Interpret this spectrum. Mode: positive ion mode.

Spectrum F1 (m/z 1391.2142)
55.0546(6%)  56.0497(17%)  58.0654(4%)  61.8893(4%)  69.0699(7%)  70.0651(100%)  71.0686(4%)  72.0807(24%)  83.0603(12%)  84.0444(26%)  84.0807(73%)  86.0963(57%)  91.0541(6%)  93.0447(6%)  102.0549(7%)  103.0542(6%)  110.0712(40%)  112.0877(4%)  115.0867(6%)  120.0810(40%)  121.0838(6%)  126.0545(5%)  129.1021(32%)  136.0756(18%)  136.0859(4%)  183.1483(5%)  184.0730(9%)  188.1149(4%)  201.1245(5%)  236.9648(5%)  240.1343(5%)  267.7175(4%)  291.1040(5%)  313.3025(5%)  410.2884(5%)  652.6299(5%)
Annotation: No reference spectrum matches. Formula: undetermined. By mass alone: 115.0867 C5H11N2O+, 110.0712 C5H8N3+, 103.0542 C8H7+, 102.0549 C4H8NO2+, 93.0447 C5H5N2+, 91.0541 C7H7+, 86.0963 C5H12N+, 84.0807 C5H10N+, 84.0444 C4H6NO+, 83.0603 C4H7N2+, 72.0807 C4H10N+, 70.0651 C4H8N+, 69.0699 C5H9+, 56.0497 C3H6N+, 55.0546 C4H7+. Commonly read as 110.0712 (histidine immonium), 84.0807 (lysine or pipecolate immonium), 84.0444 (glutamate or glutamine fragment), though other structures fit. RT 305 s.

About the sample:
Species: Mus musculus
Mass spectrometer: Q Exactive
Preparation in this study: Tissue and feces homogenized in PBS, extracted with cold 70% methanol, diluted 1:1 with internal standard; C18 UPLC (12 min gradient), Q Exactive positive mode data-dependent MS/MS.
Sample: extract: 70% methanol; material: liver
Dataset: BAAT knockout mouse metabolome
